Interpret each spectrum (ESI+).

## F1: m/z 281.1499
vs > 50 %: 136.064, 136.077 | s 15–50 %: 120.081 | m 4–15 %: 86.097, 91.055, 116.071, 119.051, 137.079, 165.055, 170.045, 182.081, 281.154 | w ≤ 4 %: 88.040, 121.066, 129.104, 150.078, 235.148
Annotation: Composition C14H21N2O4+; not identified further. Elutes at 0.8 min.

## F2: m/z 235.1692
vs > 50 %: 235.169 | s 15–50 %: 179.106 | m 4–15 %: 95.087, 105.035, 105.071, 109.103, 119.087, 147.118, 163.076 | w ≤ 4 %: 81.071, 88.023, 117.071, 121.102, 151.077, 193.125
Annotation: Composition C15H23O2+; not identified further. This scan alone may not settle the call. Elutes at 0.5 min.

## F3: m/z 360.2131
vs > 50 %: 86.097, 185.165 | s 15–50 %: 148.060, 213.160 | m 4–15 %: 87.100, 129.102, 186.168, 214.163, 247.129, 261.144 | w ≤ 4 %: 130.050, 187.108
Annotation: Tentatively Ile-Val-Glu, CCC(C)C(N)C(=O)NC(C(=O)NC(CCC(=O)O)C(=O)O)C(C)C or a related isomer (C16H29N3O6, [M+H]+). Confidence 0.52. Elutes at 0.7 min.
Chance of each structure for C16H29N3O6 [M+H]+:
- Leu-Val-Glu, CC(C)CC(N)C(=O)NC(C(=O)NC(CCC(=O)O)C(=O)O)C(C)C: 0.18
- Ile-Val-Glu, CCC(C)C(N)C(=O)NC(C(=O)NC(CCC(=O)O)C(=O)O)C(C)C: 0.09
- Val-Leu-Glu, CC(C)CC(NC(=O)C(N)C(C)C)C(=O)NC(CCC(=O)O)C(=O)O: 0.04
- something else: 0.69
Fragment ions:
- 86.097: C5H12N+
- 129.102: C6H13N2O+
- 148.060: C5H10NO4+
- 185.165: C10H21N2O+
- 213.160: C11H21N2O2+
- 247.129: C10H19N2O5+
- 261.144: C11H21N2O5+ (loss of C5H9NO)

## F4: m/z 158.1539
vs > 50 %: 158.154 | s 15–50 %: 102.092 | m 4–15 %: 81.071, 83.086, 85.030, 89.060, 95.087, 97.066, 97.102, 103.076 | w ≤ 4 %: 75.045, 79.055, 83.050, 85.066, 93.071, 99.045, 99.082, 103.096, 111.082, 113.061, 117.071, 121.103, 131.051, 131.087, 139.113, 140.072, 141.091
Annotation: C9H20NO+; most likely C9H19NO as [M+H]+. No structure assigned. Confidence 0.85. Elutes at 0.4 min.
Fragment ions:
- 83.050: C5H7O+ (loss of C4H13N)
- 83.086: C6H11+ (loss of C3H9NO)
- 97.102: C7H13+ (loss of C2H7NO)
- 102.092: C5H12NO+ (loss of C4H8)
- 158.154: C9H20NO+ (precursor)

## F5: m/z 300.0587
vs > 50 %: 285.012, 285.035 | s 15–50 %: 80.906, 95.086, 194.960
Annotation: Reads as siloxane background ion. This scan alone may not settle the call. Confidence 0.93. Elutes at 0.5 min.

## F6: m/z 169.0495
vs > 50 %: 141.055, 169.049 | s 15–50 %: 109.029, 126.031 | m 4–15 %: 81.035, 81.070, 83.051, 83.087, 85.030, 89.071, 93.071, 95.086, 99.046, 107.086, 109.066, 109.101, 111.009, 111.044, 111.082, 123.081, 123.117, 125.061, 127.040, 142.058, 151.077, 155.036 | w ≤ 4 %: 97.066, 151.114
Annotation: C8H9O4+; most likely C8H8O4 as [M+H]+. No structure assigned. Confidence 0.83. Elutes at 0.5 min.
Chance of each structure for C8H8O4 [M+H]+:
- (2-hydroxy-4-methoxyphenyl) formate, COc1ccc(OC=O)c(O)c1: 0.05
- (4-methoxy-6-oxocyclohexa-1,3-dien-1-yl) formate, COC1=CC=C(OC=O)C(=O)C1: 0.04
- 2,6-Dimethoxyquinone, COC1=CC(=O)C=C(OC)C1=O: 0.03
- something else: 0.88
Fragment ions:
- 81.070: C6H9+ (loss of C2O4)
- 109.029: C6H5O2+ (loss of C2H4O2)
- 111.044: C6H7O2+ (loss of C2H2O2)
- 126.031: C6H6O3+•
- 127.040: C6H7O3+ (loss of C2H2O)
- 141.055: C7H9O3+ (loss of CO)
- 169.049: C8H9O4+ (precursor)

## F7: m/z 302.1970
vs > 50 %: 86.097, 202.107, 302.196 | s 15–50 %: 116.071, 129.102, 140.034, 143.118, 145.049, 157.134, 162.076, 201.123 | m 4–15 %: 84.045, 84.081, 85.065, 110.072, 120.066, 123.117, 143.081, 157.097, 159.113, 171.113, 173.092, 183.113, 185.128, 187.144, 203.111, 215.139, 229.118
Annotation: [M+H]+ of C15H27NO5; best candidate, uncertain: CC1(C)CC(OC(=O)CCC(=O)O)CC(C)(C)N1CCO. This scan alone may not settle the call. Confidence 0.62. Elutes at 0.6 min.
Chance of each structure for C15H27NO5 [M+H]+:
- CC1(C)CC(OC(=O)CCC(=O)O)CC(C)(C)N1CCO: 0.62
- something else: 0.38
Fragment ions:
- 84.045: C4H6NO+
- 84.081: C5H10N+
- 85.065: C5H9O+
- 86.097: C5H12N+
- 116.071: C5H10NO2+
- 120.066: C4H10NO3+
- 123.117: C9H15+
- 140.034: C6H6NO3+
- 145.049: C6H9O4+
- 162.076: C6H12NO4+
- 202.107: C9H16NO4+
- 302.196: C15H28NO5+ (precursor)

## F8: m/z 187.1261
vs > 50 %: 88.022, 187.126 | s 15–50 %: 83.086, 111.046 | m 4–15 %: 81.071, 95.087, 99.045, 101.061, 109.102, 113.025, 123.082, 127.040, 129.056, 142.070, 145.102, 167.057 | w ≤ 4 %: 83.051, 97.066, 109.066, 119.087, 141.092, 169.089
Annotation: [M+H]+ of C9H18N2S, probably 3-cyclohexyl-1,1-dimethylthiourea, CN(C)C(=S)NC1CCCCC1. This scan alone may not settle the call. Confidence 0.71. Elutes at 0.5 min.
Chance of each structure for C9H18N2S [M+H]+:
- 3-cyclohexyl-1,1-dimethylthiourea, CN(C)C(=S)NC1CCCCC1: 0.71
- something else: 0.29
Fragment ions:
- 83.086: C6H11+ (piece *C1CCCCC1)
- 88.022: C3H6NS+ (loss of C6H13N)
- 109.102: C8H13+ (loss of CH6N2S)
- 187.126: C9H19N2S+ (precursor)

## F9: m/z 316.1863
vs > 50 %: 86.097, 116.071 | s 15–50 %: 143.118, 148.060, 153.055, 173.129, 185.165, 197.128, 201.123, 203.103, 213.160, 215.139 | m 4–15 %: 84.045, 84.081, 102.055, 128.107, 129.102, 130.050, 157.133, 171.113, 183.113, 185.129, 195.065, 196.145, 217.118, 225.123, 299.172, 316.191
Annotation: Tentative composition C14H26N3O5+. Confidence 0.58. Elutes at 0.6 min.
Chance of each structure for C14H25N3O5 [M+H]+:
- Leu-Ser-Pro, CC(C)CC(N)C(=O)NC(CO)C(=O)N1CCCC1C(=O)O: 0.14
- Ser-Leu-Pro, CC(C)CC(NC(=O)C(N)CO)C(=O)N1CCCC1C(=O)O: 0.09
- CC(C)CC(N)C(=O)NC(CCC(=O)O)C(=O)NC(C)C=O: 0.09
- Ser-Ile-Pro, CCC(C)C(NC(=O)C(N)CO)C(=O)N1CCCC1C(=O)O: 0.08
- Ile-Ser-Pro, CCC(C)C(N)C(=O)NC(CO)C(=O)N1CCCC1C(=O)O: 0.05
- something else: 0.55
Fragment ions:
- 84.045: C4H6NO+
- 84.081: C5H10N+
- 86.097: C5H12N+
- 102.055: C4H8NO2+
- 116.071: C5H10NO2+
- 128.107: C7H14NO+
- 129.102: C6H13N2O+
- 130.050: C5H8NO3+
- 143.118: C7H15N2O+
- 148.060: C5H10NO4+
- 153.055: C8H9O3+
- 157.133: C8H17N2O+
- 171.113: C8H15N2O2+
- 173.129: C8H17N2O2+
- 183.113: C9H15N2O2+
- 185.129: C9H17N2O2+
- 185.165: C10H21N2O+
- 196.145: C10H18N3O+
- 197.128: C10H17N2O2+
- 201.123: C9H17N2O3+
- 203.103: C8H15N2O4+
- 213.160: C11H21N2O2+
- 215.139: C10H19N2O3+
- 217.118: C9H17N2O4+ (loss of C5H9NO)
- 225.123: C11H17N2O3+ (loss of C3H9NO2)

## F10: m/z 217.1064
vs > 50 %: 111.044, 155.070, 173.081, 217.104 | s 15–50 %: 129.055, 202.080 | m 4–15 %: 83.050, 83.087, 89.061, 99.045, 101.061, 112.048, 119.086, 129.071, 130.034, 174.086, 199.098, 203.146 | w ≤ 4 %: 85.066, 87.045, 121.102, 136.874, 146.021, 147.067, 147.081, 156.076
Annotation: Tentative formulas, best first: C10H17O5+, score 0.83. If right, neutral C10H16O5, [M+H]+. Under C10H17O5+: assigned ions: 173.081 C8H13O4+, 155.070 C8H11O3+, 129.055 C6H9O3+, 121.102 C9H13+, 119.086 C9H11+, 111.044 C6H7O2+, 101.061 C5H9O2+, 85.066 C5H9O+, 83.087 C6H11+. Elutes at 0.4 min.

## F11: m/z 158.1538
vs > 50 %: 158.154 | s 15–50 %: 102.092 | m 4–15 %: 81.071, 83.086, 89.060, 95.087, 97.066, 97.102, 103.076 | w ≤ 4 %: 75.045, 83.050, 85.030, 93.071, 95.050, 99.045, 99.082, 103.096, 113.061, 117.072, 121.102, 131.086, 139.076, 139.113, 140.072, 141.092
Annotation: C9H20NO+; most likely C9H19NO as [M+H]+. No structure assigned. Elutes at 0.5 min.

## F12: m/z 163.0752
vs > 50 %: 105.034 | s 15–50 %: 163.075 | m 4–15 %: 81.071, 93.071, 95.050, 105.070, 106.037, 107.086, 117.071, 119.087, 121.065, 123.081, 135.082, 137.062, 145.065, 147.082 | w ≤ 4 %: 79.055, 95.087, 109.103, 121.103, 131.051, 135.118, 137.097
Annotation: Composition C10H11O2+; not identified further. This scan alone may not settle the call. Confidence 0.97. Elutes at 0.4 min.
Chance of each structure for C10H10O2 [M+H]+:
- Benzoylacetone, CC(=O)CC(=O)c1ccccc1: 0.24
- Allyl benzoate, C=CCOC(=O)c1ccccc1: 0.06
- something else: 0.70
Fragment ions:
- 105.034: C7H5O+ (loss of C3H6O)
- 105.070: C8H9+ (loss of C2H2O2)
- 107.086: C8H11+ (loss of C2O2)
- 121.065: C8H9O+ (loss of C2H2O)
- 145.065: C10H9O+ (loss of H2O)
- 163.075: C10H11O2+ (precursor)

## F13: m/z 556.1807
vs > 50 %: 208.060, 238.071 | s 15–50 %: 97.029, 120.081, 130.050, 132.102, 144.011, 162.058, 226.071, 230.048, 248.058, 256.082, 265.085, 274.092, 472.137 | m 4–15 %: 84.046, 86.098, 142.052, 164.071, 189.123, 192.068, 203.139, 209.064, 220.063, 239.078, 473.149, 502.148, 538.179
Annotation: Tentative composition C20H34N3O13S+. Confidence 0.65. Elutes at 0.7 min.
Chance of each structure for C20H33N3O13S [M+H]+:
- N-Fructosyl S-(2-carboxypropyl)glutathione, CC(CSCC(NC(=O)CCC(NCC1(O)OCC(O)C(O)C1O)C(=O)O)C(=O)NCC(=O)O)C(=O)O: 0.15
- CC(CSCC(NC(=O)CCC(NC1(CO)OC(CO)C(O)C1O)C(=O)O)C(=O)NCC(=O)O)C(=O)O: 0.03
- something else: 0.82
Fragment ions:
- 97.029: C5H5O2+
- 120.081: C8H10N+
- 130.050: C5H8NO3+
- 132.102: C6H14NO2+
- 144.011: C5H6NO2S+
- 164.071: C9H10NO2+
- 189.123: C8H17N2O3+
- 203.139: C9H19N2O3+
- 208.060: C10H10NO4+
- 226.071: C10H12NO5+
- 238.071: C11H12NO5+
- 256.082: C11H14NO6+
- 274.092: C11H16NO7+
- 472.137: C19H26N3O9S+ (loss of CH8O4)
- 502.148: C20H28N3O10S+ (loss of 3 H2O)

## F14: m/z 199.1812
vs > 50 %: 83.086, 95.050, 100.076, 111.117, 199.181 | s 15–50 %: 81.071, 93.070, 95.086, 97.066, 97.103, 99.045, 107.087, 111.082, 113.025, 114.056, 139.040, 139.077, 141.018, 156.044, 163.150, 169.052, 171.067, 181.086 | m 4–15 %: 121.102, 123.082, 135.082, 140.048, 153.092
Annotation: Tentative composition C11H23N2O+. This ion alone may not settle the call. Elutes at 0.5 min.

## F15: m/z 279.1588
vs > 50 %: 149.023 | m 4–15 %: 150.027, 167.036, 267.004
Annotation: Tentatively Dibutyl phthalate, CCCCOC(=O)c1ccccc1C(=O)OCCCC or a related isomer (C16H22O4, [M+H]+). Class: Benzene and substituted derivatives. This scan alone may not settle the call. Confidence 0.58. Elutes at 0.4 min.
Chance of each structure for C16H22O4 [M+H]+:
- Dibutyl phthalate, CCCCOC(=O)c1ccccc1C(=O)OCCCC: 0.58
- Diisobutyl phthalate, CC(C)COC(=O)c1ccccc1C(=O)OCC(C)C: 0.10
- something else: 0.32
Fragment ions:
- 149.023: C8H5O3+

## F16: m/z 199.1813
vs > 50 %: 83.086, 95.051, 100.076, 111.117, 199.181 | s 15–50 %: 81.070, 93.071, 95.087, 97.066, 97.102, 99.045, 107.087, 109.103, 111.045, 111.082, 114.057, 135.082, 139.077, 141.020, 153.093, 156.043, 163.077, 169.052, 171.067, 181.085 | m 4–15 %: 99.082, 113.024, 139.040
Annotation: Tentative composition C11H23N2O+. This ion alone may not settle the call. Elutes at 0.4 min.

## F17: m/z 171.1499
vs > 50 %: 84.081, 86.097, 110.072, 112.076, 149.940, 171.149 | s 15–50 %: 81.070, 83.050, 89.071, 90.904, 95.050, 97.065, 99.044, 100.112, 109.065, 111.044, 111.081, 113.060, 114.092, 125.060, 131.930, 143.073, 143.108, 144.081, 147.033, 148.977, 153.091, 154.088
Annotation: Tentative composition C9H19N2O+. This scan alone may not settle the call. Some main peaks are unassigned, so the spectrum may be mixed. Elutes at 0.5 min.

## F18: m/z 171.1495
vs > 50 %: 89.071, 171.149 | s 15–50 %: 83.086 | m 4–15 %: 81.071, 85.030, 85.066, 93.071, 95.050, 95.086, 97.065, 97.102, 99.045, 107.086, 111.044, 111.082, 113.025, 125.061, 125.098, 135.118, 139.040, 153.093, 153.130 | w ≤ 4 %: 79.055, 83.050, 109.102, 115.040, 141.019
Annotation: C9H19N2O+; most likely C9H18N2O as [M+H]+. No structure assigned. Confidence 0.87. Elutes at 0.4 min.
Chance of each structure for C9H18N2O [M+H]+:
- 3-Cyclohexyl-1,1-dimethylurea, CN(C)C(=O)NC1CCCCC1: 0.24
- 1-Cyclohexyl-3-ethylurea, CCNC(=O)NC1CCCCC1: 0.05
- something else: 0.71
Fragment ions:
- 81.071: C6H9+ (loss of C3H10N2O)
- 83.086: C6H11+ (loss of C3H8N2O)
- 89.071: C3H9N2O+ (loss of C6H10)
- 95.086: C7H11+ (loss of C2H8N2O)
- 97.065: C6H9O+ (loss of C3H10N2)
- 97.102: C7H13+ (loss of C2H6N2O)
- 107.086: C8H11+ (loss of CH8N2O)
- 109.102: C8H13+ (loss of CH6N2O)
- 171.149: C9H19N2O+ (precursor)

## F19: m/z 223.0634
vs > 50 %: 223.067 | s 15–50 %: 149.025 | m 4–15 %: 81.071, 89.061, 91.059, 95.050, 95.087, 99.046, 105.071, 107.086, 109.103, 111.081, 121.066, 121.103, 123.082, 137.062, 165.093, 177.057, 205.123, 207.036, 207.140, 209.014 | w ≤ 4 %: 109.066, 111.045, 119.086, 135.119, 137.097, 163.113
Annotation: Reads as inorganic or metal-containing ion. This scan alone may not settle the call. Confidence 0.78. Elutes at 0.4 min.

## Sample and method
Listed for the study as a whole: Homo sapiens, environmental samples
Mass spectrometer: Orbitrap (Q-Exactive)
Preparation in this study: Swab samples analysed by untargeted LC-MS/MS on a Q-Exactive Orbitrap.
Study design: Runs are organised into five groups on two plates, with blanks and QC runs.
Material: swab
